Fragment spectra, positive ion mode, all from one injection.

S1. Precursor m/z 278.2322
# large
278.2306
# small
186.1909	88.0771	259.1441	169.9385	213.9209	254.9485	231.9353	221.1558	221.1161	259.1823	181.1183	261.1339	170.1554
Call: Ion formula C14H32NO4+; adduct and structure open. A better scan would help confirm this. RT 2.8 min.

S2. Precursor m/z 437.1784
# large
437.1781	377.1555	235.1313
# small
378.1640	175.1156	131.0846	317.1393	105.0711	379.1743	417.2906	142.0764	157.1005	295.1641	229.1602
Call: Ion formula probably C20H30NaO9+. Confidence 0.80. RT 2.9 min.
Annotated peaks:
- 131.0846 = C10H11+
- 142.0764 = C11H10+•
- 157.1005 = C12H13+
- 317.1393 = C18H21O5+
- 377.1555 = C18H26NaO7+
- 378.1640 = C18H27NaO7+•
- 379.1743 = C20H27O7+
- 437.1781 = precursor

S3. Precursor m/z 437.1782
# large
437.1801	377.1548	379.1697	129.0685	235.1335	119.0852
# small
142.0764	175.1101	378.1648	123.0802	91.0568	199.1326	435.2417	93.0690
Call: Ion formula probably C20H30NaO9+. Confidence 0.80. RT 2.9 min.
Annotated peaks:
- 93.0690 = C7H9+
- 119.0852 = C9H11+
- 123.0802 = C8H11O+
- 142.0764 = C11H10+•
- 199.1326 = C11H19O3+
- 235.1335 = C14H19O3+
- 377.1548 = C18H26NaO7+
- 379.1697 = C18H28NaO7+
- 437.1801 = precursor

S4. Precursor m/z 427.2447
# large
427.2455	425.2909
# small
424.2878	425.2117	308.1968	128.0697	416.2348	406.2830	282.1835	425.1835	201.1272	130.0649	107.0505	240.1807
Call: Ion formula C24H36NaO5+; adduct and structure open. This ion alone may not settle the call. RT 3.0 min.

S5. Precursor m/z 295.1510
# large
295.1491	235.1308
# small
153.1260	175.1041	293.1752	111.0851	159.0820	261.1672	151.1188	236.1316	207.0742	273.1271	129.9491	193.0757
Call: Ion formula probably C14H24NaO5+. RT 3.0 min.

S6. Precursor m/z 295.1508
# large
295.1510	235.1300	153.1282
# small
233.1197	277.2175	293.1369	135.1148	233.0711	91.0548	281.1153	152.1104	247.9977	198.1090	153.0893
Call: Ion formula probably C14H24NaO5+. A better scan would help confirm this. RT 3.0 min.

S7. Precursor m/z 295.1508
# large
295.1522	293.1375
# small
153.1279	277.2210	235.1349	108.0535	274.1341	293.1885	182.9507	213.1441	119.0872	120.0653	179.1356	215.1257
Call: Ion formula C14H24NaO5+; adduct and structure open. A better scan would help confirm this. RT 3.0 min.

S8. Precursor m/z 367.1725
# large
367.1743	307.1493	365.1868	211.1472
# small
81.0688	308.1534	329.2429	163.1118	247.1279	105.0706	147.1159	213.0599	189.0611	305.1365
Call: Ion formula probably C17H28NaO7+. RT 3.0 min.

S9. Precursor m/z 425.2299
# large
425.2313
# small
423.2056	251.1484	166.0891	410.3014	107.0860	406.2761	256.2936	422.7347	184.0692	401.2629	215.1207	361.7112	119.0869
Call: Ion formula C24H34NaO5+; adduct and structure open. This ion alone may not settle the call. RT 3.0 min.

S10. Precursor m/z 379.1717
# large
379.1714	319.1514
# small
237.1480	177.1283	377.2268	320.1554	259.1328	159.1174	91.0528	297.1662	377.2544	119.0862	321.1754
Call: Ion formula probably C18H28NaO7+. Confidence 0.54. RT 3.0 min.
Annotated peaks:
- 119.0862 = C9H11+
- 159.1174 = C12H15+
- 237.1480 = C14H21O3+
- 259.1328 = C16H19O3+
- 297.1662 = C14H26NaO5+
- 319.1514 = C16H24NaO5+
- 379.1714 = precursor

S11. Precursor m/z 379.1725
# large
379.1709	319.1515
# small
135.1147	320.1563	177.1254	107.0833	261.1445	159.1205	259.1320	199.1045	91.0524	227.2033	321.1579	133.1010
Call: Ion formula probably C18H28NaO7+. RT 3.1 min.

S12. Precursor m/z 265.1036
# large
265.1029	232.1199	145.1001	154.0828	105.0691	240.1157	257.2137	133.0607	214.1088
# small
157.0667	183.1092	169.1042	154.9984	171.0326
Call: Precursor loses C5H8O4 to 133.0607. By mass alone: 105.0691 C8H9+. RT 3.1 min.

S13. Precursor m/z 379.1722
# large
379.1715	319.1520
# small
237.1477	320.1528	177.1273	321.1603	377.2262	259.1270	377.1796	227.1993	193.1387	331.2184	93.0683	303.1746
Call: Ion formula probably C18H28NaO7+. RT 3.1 min.

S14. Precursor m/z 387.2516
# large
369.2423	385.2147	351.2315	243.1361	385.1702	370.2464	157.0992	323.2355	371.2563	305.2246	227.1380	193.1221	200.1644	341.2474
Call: C24H35O4+; most likely C24H34O4 as [M+H]+. No structure assigned. Confidence 0.75. RT 3.1 min.
Annotated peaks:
- 193.1221 = C12H17O2+
- 243.1361 = C16H19O2+
- 305.2246 = C23H29+
- 323.2355 = C23H31O+
- 341.2474 = C23H33O2+
- 351.2315 = C24H31O2+
- 369.2423 = C24H33O3+

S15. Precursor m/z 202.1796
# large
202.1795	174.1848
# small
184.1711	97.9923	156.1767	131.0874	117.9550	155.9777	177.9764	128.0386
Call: C11H24NO2+; most likely C11H23NO2 as [M+H]+. No structure assigned. A better scan would help confirm this. Confidence 0.88. RT 3.1 min.
Annotated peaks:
- 174.1848 = C10H24NO+
- 202.1795 = precursor

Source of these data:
Organism: Homo sapiens
MS platform: maXis
Study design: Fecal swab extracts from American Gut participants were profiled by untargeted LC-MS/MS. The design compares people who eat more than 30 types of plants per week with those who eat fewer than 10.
Extract: 90% ethanol-water
Material: feces (swab extract)
Dataset: AMG Veg 500 09222016
